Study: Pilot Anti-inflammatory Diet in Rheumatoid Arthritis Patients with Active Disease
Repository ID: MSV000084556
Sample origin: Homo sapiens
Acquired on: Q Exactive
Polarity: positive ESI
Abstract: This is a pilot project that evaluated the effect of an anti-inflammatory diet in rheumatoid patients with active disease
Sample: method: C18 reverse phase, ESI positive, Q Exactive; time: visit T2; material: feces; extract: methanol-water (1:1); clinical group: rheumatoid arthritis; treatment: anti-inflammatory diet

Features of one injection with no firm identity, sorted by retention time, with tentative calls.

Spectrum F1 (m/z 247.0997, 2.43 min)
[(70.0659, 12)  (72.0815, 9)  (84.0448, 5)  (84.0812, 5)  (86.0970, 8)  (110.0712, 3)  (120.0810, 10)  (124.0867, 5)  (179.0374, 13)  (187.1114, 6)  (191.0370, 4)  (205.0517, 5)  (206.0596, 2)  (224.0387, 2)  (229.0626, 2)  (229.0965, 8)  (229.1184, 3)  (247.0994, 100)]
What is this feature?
Likely formula C14H15ClN2 ([M+H]+, ion C14H16ClN2+). This scan alone may not settle the call. Confidence 0.86.
Peaks:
- m/z 247.0994 precursor
- m/z 191.0370 C10H8ClN2+ (loss of C4H8)
- m/z 179.0374 C9H8ClN2+ (loss of C5H8)
- m/z 120.0810 C8H10N+ (loss of C6H6ClN)
- m/z 86.0970 C5H12N+ (loss of C9H4ClN)
- m/z 84.0812 C5H10N+ (loss of C9H6ClN)
- m/z 72.0815 C4H10N+ (loss of C10H6ClN)
- m/z 70.0659 C4H8N+ (loss of C10H8ClN)
Structure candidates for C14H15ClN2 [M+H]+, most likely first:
- 7-chloro-N-pent-4-en-2-ylquinolin-4-amine, C=CCC(C)Nc1ccnc2cc(Cl)ccc12, p=30%
- none of these, p=70%

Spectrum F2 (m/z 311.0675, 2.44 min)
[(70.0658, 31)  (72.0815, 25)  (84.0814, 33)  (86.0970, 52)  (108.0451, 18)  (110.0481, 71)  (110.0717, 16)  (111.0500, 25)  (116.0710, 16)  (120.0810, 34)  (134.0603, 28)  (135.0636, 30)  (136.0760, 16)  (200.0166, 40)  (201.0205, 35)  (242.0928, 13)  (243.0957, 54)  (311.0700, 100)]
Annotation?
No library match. No confident formula. Small ions: 116.0710 C5H10NO2+, 110.0717 C5H8N3+, 108.0451 C6H6NO+, 86.0970 C5H12N+, 84.0814 C5H10N+, 72.0815 C4H10N+, 70.0658 C4H8N+. Often a marker: 110.0717 (histidine immonium), 86.0970 (leucine or isoleucine immonium), 84.0814 (lysine or pipecolate immonium); isomers are possible.

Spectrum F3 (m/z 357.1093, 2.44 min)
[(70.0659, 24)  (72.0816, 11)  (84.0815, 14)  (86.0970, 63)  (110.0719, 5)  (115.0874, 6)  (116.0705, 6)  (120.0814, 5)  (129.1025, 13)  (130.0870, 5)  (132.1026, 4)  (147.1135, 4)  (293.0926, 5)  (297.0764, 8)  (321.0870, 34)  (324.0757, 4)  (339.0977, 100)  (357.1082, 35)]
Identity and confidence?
Likely formula C18H16N2O6 ([M+H]+, ion C18H17N2O6+). Confidence 0.80.
Peaks:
- m/z 357.1082 precursor
- m/z 339.0977 C18H15N2O5+ (loss of H2O)
- m/z 321.0870 C18H13N2O4+ (loss of 2 H2O)
- m/z 297.0764 C17H13O5+ (loss of CH4N2O)
- m/z 293.0926 C17H13N2O3+ (loss of CH2O2 + H2O)
- m/z 120.0814 C8H10N+
- m/z 116.0705 C5H10NO2+
- m/z 84.0815 C5H10N+
- m/z 72.0816 C4H10N+
- m/z 70.0659 C4H8N+

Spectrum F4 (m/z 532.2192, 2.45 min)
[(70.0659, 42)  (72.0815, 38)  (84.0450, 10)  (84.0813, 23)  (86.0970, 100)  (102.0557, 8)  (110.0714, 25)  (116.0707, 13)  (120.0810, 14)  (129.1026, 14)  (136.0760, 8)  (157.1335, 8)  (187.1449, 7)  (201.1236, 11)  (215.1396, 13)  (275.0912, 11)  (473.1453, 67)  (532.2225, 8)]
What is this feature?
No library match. No confident formula. Mass differences fit C3H9N to 473.1453. Small ions: 157.1335 C8H17N2O+, 136.0760 C8H10NO+, 129.1026 C6H13N2O+, 120.0810 C8H10N+, 116.0707 C5H10NO2+, 110.0714 C5H8N3+, 102.0557 C4H8NO2+, 86.0970 C5H12N+, 84.0813 C5H10N+, 84.0450 C4H6NO+. Often a marker: 110.0714 (histidine immonium), 86.0970 (leucine or isoleucine immonium), 84.0813 (lysine or pipecolate immonium); isomers are possible.

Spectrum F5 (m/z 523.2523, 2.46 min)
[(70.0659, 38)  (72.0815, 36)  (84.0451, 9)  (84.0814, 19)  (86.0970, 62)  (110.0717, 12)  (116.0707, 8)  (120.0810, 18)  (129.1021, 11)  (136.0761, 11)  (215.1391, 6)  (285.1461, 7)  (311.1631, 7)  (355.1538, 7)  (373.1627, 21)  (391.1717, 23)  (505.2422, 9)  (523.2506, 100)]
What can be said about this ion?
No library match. No confident formula. Mass differences fit H2O to 505.2422. Small ions: 136.0761 C8H10NO+, 129.1021 C6H13N2O+, 120.0810 C8H10N+, 116.0707 C5H10NO2+, 110.0717 C5H8N3+, 86.0970 C5H12N+, 84.0814 C5H10N+, 84.0451 C4H6NO+, 70.0659 C4H8N+. Often a marker: 136.0761 (tyrosine immonium), 120.0810 (phenylalanine immonium), 110.0717 (histidine immonium); isomers are possible.

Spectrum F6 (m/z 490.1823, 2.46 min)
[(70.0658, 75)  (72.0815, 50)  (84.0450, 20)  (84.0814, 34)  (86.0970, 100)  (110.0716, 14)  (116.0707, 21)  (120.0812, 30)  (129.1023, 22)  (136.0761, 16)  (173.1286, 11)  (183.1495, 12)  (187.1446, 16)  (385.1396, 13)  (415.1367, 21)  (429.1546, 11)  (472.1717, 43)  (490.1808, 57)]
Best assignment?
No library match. Ranked ion formulas (unconfirmed): C23H28N3O9+, score 0.80. If right, neutral C23H27N3O9, [M+H]+. Assuming C23H28N3O9+: fragments: 472.1717 C23H26N3O8+, 385.1396 C20H21N2O6+, 187.1446 C9H19N2O2+, 183.1495 C10H19N2O+, 173.1286 C8H17N2O2+, 136.0761 C8H10NO+, 129.1023 C6H13N2O+, 120.0812 C8H10N+, 116.0707 C5H10NO2+, 110.0716 C5H8N3+, 86.0970 C5H12N+, 84.0814 C5H10N+, 84.0450 C4H6NO+, 72.0815 C4H10N+, 70.0658 C4H8N+. Mass differences fit H2O to 472.1717.

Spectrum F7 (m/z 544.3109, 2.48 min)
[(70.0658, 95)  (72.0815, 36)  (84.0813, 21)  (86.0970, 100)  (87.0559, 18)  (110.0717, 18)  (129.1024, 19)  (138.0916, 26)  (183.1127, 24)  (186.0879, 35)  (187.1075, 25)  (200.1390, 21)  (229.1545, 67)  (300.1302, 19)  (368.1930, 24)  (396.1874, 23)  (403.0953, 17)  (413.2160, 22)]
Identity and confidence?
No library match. No confident formula. Small ions: 138.0916 C8H12NO+, 129.1024 C6H13N2O+, 110.0717 C5H8N3+, 87.0559 C3H7N2O+, 86.0970 C5H12N+, 84.0813 C5H10N+, 72.0815 C4H10N+, 70.0658 C4H8N+. Often a marker: 110.0717 (histidine immonium), 86.0970 (leucine or isoleucine immonium), 84.0813 (lysine or pipecolate immonium); isomers are possible.

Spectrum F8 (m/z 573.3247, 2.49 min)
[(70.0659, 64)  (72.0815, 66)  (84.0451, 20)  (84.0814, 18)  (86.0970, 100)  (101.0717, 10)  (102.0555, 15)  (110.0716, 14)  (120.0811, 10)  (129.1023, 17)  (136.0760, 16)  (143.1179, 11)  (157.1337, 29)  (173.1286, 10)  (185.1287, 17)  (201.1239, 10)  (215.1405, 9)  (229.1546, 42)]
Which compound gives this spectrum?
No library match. No confident formula. Small ions: 173.1286 C8H17N2O2+, 157.1337 C8H17N2O+, 143.1179 C7H15N2O+, 136.0760 C8H10NO+, 129.1023 C6H13N2O+, 120.0811 C8H10N+, 110.0716 C5H8N3+, 102.0555 C4H8NO2+, 86.0970 C5H12N+, 84.0814 C5H10N+, 84.0451 C4H6NO+. Often a marker: 136.0760 (tyrosine immonium), 86.0970 (leucine or isoleucine immonium), 84.0814 (lysine or pipecolate immonium); isomers are possible.

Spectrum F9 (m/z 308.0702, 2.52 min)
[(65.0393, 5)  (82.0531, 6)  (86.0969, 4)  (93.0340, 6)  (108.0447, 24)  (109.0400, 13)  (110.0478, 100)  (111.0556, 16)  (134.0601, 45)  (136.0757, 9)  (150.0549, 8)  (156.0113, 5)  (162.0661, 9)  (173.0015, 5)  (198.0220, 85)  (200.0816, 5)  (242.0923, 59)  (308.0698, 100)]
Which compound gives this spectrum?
[M+H]+ of C13H13N3O4S; best candidate, uncertain: N-[4-[(3-hydroxy-2-pyridinyl)sulfamoyl]phenyl]acetamide, CC(=O)Nc1ccc(S(=O)(=O)Nc2ncccc2O)cc1. Confidence 0.64.
Peaks:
- m/z 308.0698 precursor
- m/z 242.0923 C13H12N3O2+ (loss of H2O2S)
- m/z 200.0816 C11H10N3O+ (loss of C2H4O3S)
- m/z 198.0220 C8H8NO3S+ (loss of C5H6N2O)
- m/z 173.0015 C5H5N2O3S+ (loss of C8H9NO)
- m/z 162.0661 C8H8N3O+ (loss of C5H6O3S)
- m/z 156.0113 C6H6NO2S+ (loss of C7H8N2O2)
- m/z 150.0549 C8H8NO2+ (loss of C5H6N2O2S)
- m/z 136.0757 C8H10NO+ (loss of C5H4N2O3S)
- m/z 134.0601 C8H8NO+ (loss of C5H6N2O3S)
- m/z 111.0556 C5H7N2O+ (loss of C8H7NO3S)
- m/z 110.0478 C5H6N2O+•
- m/z 109.0400 C5H5N2O+ (loss of C8H9NO3S)
- m/z 108.0447 C6H6NO+
- m/z 93.0340 C6H5O+
- m/z 65.0393 C5H5+
Structure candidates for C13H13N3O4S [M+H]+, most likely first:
- N-[4-[(3-hydroxy-2-pyridinyl)sulfamoyl]phenyl]acetamide, CC(=O)Nc1ccc(S(=O)(=O)Nc2ncccc2O)cc1, p=64%
- N-[4-[(5-hydroxy-2-pyridinyl)sulfamoyl]phenyl]acetamide, CC(=O)Nc1ccc(S(=O)(=O)Nc2ccc(O)cn2)cc1, p=8%
- none of these, p=28%

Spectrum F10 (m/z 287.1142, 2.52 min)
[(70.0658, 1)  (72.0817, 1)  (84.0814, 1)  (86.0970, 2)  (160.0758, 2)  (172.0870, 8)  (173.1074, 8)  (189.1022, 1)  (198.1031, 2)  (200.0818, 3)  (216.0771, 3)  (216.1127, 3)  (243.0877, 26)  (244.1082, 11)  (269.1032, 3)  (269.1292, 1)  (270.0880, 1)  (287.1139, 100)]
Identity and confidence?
[M+H]+ of C14H14N4O3; best candidate, uncertain: 10-(2-hydroxyethyl)-7,8-dimethylbenzo[g]pteridine-2,4-dione, Cc1cc2nc3c(=O)[nH]c(=O)nc-3n(CCO)c2cc1C. Confidence 0.67.
Peaks:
- m/z 287.1139 precursor
- m/z 270.0880 C14H12N3O3+ (loss of NH3)
- m/z 269.1032 C14H13N4O2+ (loss of H2O)
- m/z 244.1082 C13H14N3O2+ (loss of HNCO)
- m/z 243.0877 C12H11N4O2+ (loss of C2H4O)
- m/z 216.1127 C12H14N3O+ (loss of C2HNO2)
- m/z 216.0771 C11H10N3O2+ (loss of C3H5NO)
- m/z 200.0818 C11H10N3O+ (loss of C3H5NO2)
- m/z 198.1031 C12H12N3+ (loss of C2H3NO3)
- m/z 173.1074 C11H13N2+ (loss of C3H2N2O3)
- m/z 172.0870 C10H10N3+ (loss of C4H5NO3)
- m/z 160.0758 C10H10NO+ (loss of C4H5N3O2)
Structure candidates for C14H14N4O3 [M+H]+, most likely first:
- 10-(2-hydroxyethyl)-7,8-dimethylbenzo[g]pteridine-2,4-dione, Cc1cc2nc3c(=O)[nH]c(=O)nc-3n(CCO)c2cc1C, p=67%
- none of these, p=33%

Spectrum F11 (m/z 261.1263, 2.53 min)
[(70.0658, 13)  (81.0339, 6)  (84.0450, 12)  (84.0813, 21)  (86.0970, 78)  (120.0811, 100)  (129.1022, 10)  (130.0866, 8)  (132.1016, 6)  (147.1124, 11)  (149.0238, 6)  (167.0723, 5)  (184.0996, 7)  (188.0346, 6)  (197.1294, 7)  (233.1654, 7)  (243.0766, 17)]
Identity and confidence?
Tentative composition C11H21N2O3S+. This spectrum alone may not be enough to confirm it. Confidence 0.55.
Peaks:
- m/z 197.1294 C10H17N2O2+ (loss of CH4OS)
- m/z 147.1124 C6H15N2O2+ (loss of C5H6OS)
- m/z 132.1016 C6H14NO2+ (loss of C5H7NOS)
- m/z 130.0866 C6H12NO2+ (loss of C5H9NOS)
- m/z 129.1022 C6H13N2O+ (loss of C5H8O2S)
- m/z 120.0811 C8H10N+ (loss of C3H11NO3S)
- m/z 86.0970 C5H12N+ (loss of C6H9NO3S)
- m/z 84.0813 C5H10N+ (loss of C6H11NO3S)
- m/z 84.0450 C4H6NO+ (loss of C7H15NO2S)
- m/z 81.0339 C5H5O+ (loss of C6H16N2O2S)
- m/z 70.0658 C4H8N+ (loss of C7H13NO3S)

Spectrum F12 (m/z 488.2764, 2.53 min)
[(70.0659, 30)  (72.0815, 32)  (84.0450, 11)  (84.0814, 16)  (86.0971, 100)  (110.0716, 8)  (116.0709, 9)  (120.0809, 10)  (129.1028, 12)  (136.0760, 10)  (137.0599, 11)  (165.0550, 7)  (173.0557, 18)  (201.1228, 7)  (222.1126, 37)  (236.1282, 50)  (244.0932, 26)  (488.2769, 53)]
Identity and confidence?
Tentative composition C26H38N3O6+. Confidence 0.70.
Peaks:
- m/z 488.2769 precursor
- m/z 244.0932 C9H14N3O5+
- m/z 236.1282 C13H18NO3+
- m/z 222.1126 C12H16NO3+
- m/z 201.1228 C9H17N2O3+
- m/z 173.0557 C6H9N2O4+
- m/z 165.0550 C9H9O3+
- m/z 137.0599 C8H9O2+
- m/z 136.0760 C8H10NO+
- m/z 129.1028 C6H13N2O+
- m/z 120.0809 C8H10N+
- m/z 116.0709 C5H10NO2+
- m/z 110.0716 C5H8N3+
- m/z 86.0971 C5H12N+
- m/z 84.0814 C5H10N+
- m/z 84.0450 C4H6NO+
- m/z 72.0815 C4H10N+
- m/z 70.0659 C4H8N+
Structure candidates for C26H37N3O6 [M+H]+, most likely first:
- COc1cc(CCC(=O)NCCCCNCCCNC(=O)CCc2ccc(O)c(O)c2)ccc1O (in silico), p=5%
- COc1cc(CCC(=O)NCCCNCCCCNC(=O)CCc2ccc(O)c(O)c2)ccc1O (in silico), p=5%
- none of these, p=90%

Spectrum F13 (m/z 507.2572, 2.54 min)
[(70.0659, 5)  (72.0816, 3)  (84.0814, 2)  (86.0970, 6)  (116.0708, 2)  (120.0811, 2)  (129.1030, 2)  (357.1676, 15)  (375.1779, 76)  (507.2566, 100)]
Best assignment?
Tentative composition C25H40NaO9+. Confidence 0.64.
Peaks:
- m/z 507.2566 precursor
- m/z 375.1779 C19H28NaO6+ (loss of C6H12O3)
- m/z 357.1676 C19H26NaO5+ (loss of C6H14O4)

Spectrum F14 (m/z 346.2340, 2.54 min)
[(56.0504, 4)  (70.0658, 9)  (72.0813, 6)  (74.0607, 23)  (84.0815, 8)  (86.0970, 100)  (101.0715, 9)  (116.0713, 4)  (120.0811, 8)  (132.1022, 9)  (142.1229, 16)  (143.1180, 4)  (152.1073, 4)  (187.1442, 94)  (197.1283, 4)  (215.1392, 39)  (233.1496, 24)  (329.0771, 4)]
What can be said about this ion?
Tentatively Thr-Leu-Ile, CCC(C)C(NC(=O)C(CC(C)C)NC(=O)C(N)C(C)O)C(=O)O or a related isomer (C16H31N3O5, [M+H]+). Confidence 0.52.
Peaks:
- m/z 233.1496 C10H21N2O4+ (loss of C6H11NO)
- m/z 215.1392 C10H19N2O3+ (loss of C6H13NO2)
- m/z 197.1283 C10H17N2O2+ (loss of C6H15NO3)
- m/z 187.1442 C9H19N2O2+ (loss of C7H13NO3)
- m/z 152.1073 C9H14NO+ (loss of C7H18N2O4)
- m/z 143.1180 C7H15N2O+
- m/z 142.1229 C8H16NO+
- m/z 132.1022 C6H14NO2+
- m/z 120.0811 C8H10N+
- m/z 101.0715 C4H9N2O+
- m/z 86.0970 C5H12N+
- m/z 84.0815 C5H10N+
- m/z 74.0607 C3H8NO+
- m/z 72.0813 C4H10N+
- m/z 70.0658 C4H8N+
Structure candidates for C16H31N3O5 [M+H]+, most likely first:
- Thr-Ile-Ile, CCC(C)C(NC(=O)C(NC(=O)C(N)C(C)O)C(C)CC)C(=O)O, p=13%
- Thr-Ile-Leu, CCC(C)C(NC(=O)C(N)C(C)O)C(=O)NC(CC(C)C)C(=O)O, p=7%
- Thr-Leu-Ile, CCC(C)C(NC(=O)C(CC(C)C)NC(=O)C(N)C(C)O)C(=O)O, p=5%
- none of these, p=75%

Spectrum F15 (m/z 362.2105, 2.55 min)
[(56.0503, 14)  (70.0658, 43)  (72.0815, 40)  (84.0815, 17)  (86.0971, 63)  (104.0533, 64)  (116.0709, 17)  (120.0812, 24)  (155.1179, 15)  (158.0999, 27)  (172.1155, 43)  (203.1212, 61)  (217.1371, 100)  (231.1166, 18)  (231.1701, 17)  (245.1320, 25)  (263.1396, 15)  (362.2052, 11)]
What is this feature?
Likely formula C16H31N3O4S ([M+H]+, ion C16H32N3O4S+). Confidence 0.82.
Peaks:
- m/z 245.1320 C11H21N2O2S+ (loss of C5H11NO2)
- m/z 231.1701 C11H23N2O3+ (loss of C5H9NOS)
- m/z 231.1166 C10H19N2O2S+ (loss of C6H13NO2)
- m/z 217.1371 C10H21N2OS+ (loss of C6H11NO3)
- m/z 203.1212 C9H19N2OS+ (loss of C7H13NO3)
- m/z 172.1155 C9H18NS+ (loss of C7H14N2O4)
- m/z 158.0999 C8H16NS+
- m/z 155.1179 C8H15N2O+
- m/z 120.0812 C8H10N+
- m/z 116.0709 C5H10NO2+
- m/z 104.0533 C4H10NS+
- m/z 86.0971 C5H12N+
- m/z 84.0815 C5H10N+
- m/z 72.0815 C4H10N+
- m/z 70.0658 C4H8N+
- m/z 56.0503 C3H6N+
Structure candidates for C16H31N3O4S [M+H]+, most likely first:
- Met-Ile-Val, CCC(C)C(NC(=O)C(N)CCSC)C(=O)NC(C(=O)O)C(C)C, p=11%
- Met-Leu-Val, CSCCC(N)C(=O)NC(CC(C)C)C(=O)NC(C(=O)O)C(C)C, p=9%
- none of these, p=80%

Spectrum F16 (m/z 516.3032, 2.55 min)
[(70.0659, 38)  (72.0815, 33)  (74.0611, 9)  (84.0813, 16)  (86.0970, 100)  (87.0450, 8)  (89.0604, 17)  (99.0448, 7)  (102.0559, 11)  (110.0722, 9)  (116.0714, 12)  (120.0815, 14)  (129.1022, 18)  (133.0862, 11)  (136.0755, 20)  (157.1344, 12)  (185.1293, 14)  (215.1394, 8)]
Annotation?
Likely formula C23H41N5O8 ([M+H]+, ion C23H42N5O8+). This scan alone may not settle the call. Confidence 0.82.
Peaks:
- m/z 215.1394 C10H19N2O3+
- m/z 185.1293 C9H17N2O2+
- m/z 157.1344 C8H17N2O+
- m/z 136.0755 C8H10NO+
- m/z 133.0862 C6H13O3+
- m/z 129.1022 C6H13N2O+
- m/z 120.0815 C8H10N+
- m/z 116.0714 C5H10NO2+
- m/z 110.0722 C5H8N3+
- m/z 102.0559 C4H8NO2+
- m/z 99.0448 C5H7O2+
- m/z 89.0604 C4H9O2+
- m/z 87.0450 C4H7O2+
- m/z 86.0970 C5H12N+
- m/z 84.0813 C5H10N+
- m/z 74.0611 C3H8NO+
- m/z 72.0815 C4H10N+
- m/z 70.0659 C4H8N+

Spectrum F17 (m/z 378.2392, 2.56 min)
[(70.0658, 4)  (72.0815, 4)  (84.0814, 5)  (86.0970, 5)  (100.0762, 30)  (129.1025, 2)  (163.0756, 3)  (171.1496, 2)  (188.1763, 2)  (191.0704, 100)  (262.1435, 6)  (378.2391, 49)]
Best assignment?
Likely formula C20H31N3O4 ([M+H]+, ion C20H32N3O4+). Confidence 0.75.
Peaks:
- m/z 378.2391 precursor
- m/z 262.1435 C15H20NO3+ (loss of C5H12N2O)
- m/z 191.0704 C11H11O3+ (loss of C9H21N3O)
- m/z 100.0762 C5H10NO+
- m/z 86.0970 C5H12N+
- m/z 84.0814 C5H10N+
- m/z 72.0815 C4H10N+

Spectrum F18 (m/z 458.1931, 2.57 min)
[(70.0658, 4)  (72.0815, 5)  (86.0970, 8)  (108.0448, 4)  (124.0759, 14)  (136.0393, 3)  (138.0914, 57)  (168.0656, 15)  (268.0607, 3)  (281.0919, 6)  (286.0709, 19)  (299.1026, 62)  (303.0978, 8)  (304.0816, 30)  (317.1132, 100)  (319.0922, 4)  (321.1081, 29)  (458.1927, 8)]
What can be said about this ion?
Tentative composition C23H28N3O7+. Confidence 0.82.
Peaks:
- m/z 458.1927 precursor
- m/z 321.1081 C15H17N2O6+ (loss of C8H11NO)
- m/z 319.0922 C15H15N2O6+ (loss of C8H13NO)
- m/z 317.1132 C16H17N2O5+ (loss of C7H11NO2)
- m/z 304.0816 C15H14NO6+ (loss of C8H14N2O)
- m/z 303.0978 C15H15N2O5+ (loss of C8H13NO2)
- m/z 299.1026 C16H15N2O4+ (loss of C7H13NO3)
- m/z 286.0709 C15H12NO5+ (loss of C8H16N2O2)
- m/z 281.0919 C16H13N2O3+ (loss of C7H15NO4)
- m/z 168.0656 C8H10NO3+
- m/z 138.0914 C8H12NO+
- m/z 124.0759 C7H10NO+
- m/z 86.0970 C5H12N+
- m/z 72.0815 C4H10N+

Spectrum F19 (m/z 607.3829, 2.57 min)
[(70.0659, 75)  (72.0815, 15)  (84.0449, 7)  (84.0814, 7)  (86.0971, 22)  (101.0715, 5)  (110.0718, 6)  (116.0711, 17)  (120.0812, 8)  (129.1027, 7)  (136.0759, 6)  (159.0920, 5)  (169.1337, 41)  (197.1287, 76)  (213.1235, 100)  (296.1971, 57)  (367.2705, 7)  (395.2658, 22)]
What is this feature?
Tentatively CC(C)C(NC(=O)C1CCCN1)C(=O)NC(C(=O)NC(C(=O)N1CCCC1C(=O)N1CCCC1C(=O)O)C(C)C)C(C)C or a related isomer (C30H50N6O7, [M+H]+). Confidence 0.60.
Peaks:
- m/z 395.2658 C20H35N4O4+
- m/z 296.1971 C15H26N3O3+
- m/z 213.1235 C10H17N2O3+
- m/z 197.1287 C10H17N2O2+
- m/z 169.1337 C9H17N2O+
- m/z 159.0920 C10H11N2+
- m/z 136.0759 C8H10NO+
- m/z 129.1027 C6H13N2O+
- m/z 120.0812 C8H10N+
- m/z 116.0711 C5H10NO2+
- m/z 110.0718 C5H8N3+
- m/z 101.0715 C4H9N2O+
- m/z 86.0971 C5H12N+
- m/z 84.0814 C5H10N+
- m/z 84.0449 C4H6NO+
- m/z 72.0815 C4H10N+
- m/z 70.0659 C4H8N+
Structure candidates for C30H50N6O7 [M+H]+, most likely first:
- CC(C)C(NC(=O)C1CCCN1)C(=O)NC(C(=O)NC(C(=O)N1CCCC1C(=O)N1CCCC1C(=O)O)C(C)C)C(C)C, p=60%
- none of these, p=40%

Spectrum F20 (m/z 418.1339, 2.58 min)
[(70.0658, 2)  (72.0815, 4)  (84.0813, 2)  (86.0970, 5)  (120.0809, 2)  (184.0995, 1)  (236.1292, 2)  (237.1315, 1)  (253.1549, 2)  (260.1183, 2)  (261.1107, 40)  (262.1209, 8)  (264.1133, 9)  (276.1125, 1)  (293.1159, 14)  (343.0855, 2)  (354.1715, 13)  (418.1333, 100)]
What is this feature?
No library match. No confident formula. Small ions: 86.0970 C5H12N+, 72.0815 C4H10N+, 70.0658 C4H8N+.

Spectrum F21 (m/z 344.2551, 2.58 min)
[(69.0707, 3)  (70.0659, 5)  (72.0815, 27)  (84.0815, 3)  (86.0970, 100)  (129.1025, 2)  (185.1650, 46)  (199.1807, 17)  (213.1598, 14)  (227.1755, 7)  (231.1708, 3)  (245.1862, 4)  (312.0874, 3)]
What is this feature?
Tentatively Val-Leu-Ile, CCC(C)C(NC(=O)C(CC(C)C)NC(=O)C(N)C(C)C)C(=O)O or a related isomer (C17H33N3O4, [M+H]+). Likely class: Polypeptides. Confidence 0.51.
Peaks:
- m/z 227.1755 C12H23N2O2+ (loss of C5H11NO2)
- m/z 213.1598 C11H21N2O2+ (loss of C6H13NO2)
- m/z 199.1807 C11H23N2O+ (loss of C6H11NO3)
- m/z 185.1650 C10H21N2O+ (loss of C7H13NO3)
- m/z 86.0970 C5H12N+
- m/z 72.0815 C4H10N+
- m/z 70.0659 C4H8N+

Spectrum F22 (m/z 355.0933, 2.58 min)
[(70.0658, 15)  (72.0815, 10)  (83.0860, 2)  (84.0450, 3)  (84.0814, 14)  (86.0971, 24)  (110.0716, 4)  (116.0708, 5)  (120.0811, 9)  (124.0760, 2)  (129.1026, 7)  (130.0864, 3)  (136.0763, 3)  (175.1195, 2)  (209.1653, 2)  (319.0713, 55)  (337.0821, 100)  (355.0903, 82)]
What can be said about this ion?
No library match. Ranked ion formulas (unconfirmed): C18H15N2O6+, score 0.41. Small ions: 129.1026 C6H13N2O+, 120.0811 C8H10N+, 116.0708 C5H10NO2+, 86.0971 C5H12N+, 84.0814 C5H10N+, 72.0815 C4H10N+, 70.0658 C4H8N+. Often a marker: 86.0971 (leucine or isoleucine immonium); isomers are possible.

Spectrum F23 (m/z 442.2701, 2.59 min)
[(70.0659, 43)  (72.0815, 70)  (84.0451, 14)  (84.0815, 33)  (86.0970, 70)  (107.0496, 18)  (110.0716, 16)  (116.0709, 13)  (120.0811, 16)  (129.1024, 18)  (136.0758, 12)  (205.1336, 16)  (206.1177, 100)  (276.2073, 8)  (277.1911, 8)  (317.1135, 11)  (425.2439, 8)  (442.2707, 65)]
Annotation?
Likely formula C25H35N3O4 ([M+H]+, ion C25H36N3O4+). Confidence 0.83.
Peaks:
- m/z 442.2707 precursor
- m/z 425.2439 C25H33N2O4+ (loss of NH3)
- m/z 277.1911 C16H25N2O2+ (loss of C9H11NO2)
- m/z 276.2073 C16H26N3O+ (loss of C9H10O3)
- m/z 206.1177 C12H16NO2+
- m/z 205.1336 C12H17N2O+
- m/z 136.0758 C8H10NO+
- m/z 129.1024 C6H13N2O+
- m/z 120.0811 C8H10N+
- m/z 116.0709 C5H10NO2+
- m/z 110.0716 C5H8N3+
- m/z 107.0496 C7H7O+
- m/z 86.0970 C5H12N+
- m/z 84.0815 C5H10N+
- m/z 84.0451 C4H6NO+
- m/z 72.0815 C4H10N+
- m/z 70.0659 C4H8N+
Structure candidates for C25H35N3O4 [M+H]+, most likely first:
- NCCCCN(CCCNC(=O)CCc1ccc(O)cc1)C(=O)CCc1ccc(O)cc1 (in silico), p=9%
- O=C(CCc1ccc(O)cc1)NCCCCNCCCNC(=O)CCc1ccc(O)cc1 (in silico), p=5%
- none of these, p=86%

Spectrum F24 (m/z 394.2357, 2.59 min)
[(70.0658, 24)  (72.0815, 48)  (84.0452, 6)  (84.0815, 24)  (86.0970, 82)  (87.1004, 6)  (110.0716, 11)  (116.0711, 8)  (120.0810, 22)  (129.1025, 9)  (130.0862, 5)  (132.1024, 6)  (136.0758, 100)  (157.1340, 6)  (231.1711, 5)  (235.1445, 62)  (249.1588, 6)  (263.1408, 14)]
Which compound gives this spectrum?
Likely formula C20H31N3O5 ([M+H]+, ion C20H32N3O5+). Confidence 0.73.
Peaks:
- m/z 235.1445 C13H19N2O2+ (loss of C7H13NO3)
- m/z 231.1711 C11H23N2O3+ (loss of C9H9NO2)
- m/z 157.1340 C8H17N2O+
- m/z 136.0758 C8H10NO+
- m/z 132.1024 C6H14NO2+
- m/z 130.0862 C6H12NO2+
- m/z 129.1025 C6H13N2O+
- m/z 120.0810 C8H10N+
- m/z 116.0711 C5H10NO2+
- m/z 110.0716 C5H8N3+
- m/z 86.0970 C5H12N+
- m/z 84.0815 C5H10N+
- m/z 84.0452 C4H6NO+
- m/z 72.0815 C4H10N+
- m/z 70.0658 C4H8N+

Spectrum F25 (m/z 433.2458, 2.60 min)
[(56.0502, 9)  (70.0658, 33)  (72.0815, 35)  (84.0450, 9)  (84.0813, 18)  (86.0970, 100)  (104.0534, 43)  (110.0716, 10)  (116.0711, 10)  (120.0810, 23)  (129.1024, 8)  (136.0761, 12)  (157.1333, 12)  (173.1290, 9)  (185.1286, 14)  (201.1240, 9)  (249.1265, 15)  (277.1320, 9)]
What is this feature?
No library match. No confident formula. Small ions: 173.1290 C8H17N2O2+, 136.0761 C8H10NO+, 129.1024 C6H13N2O+, 120.0810 C8H10N+, 116.0711 C5H10NO2+, 110.0716 C5H8N3+, 86.0970 C5H12N+, 84.0813 C5H10N+, 84.0450 C4H6NO+, 72.0815 C4H10N+, 70.0658 C4H8N+. Often a marker: 120.0810 (phenylalanine immonium), 86.0970 (leucine or isoleucine immonium), 84.0813 (lysine or pipecolate immonium); isomers are possible.
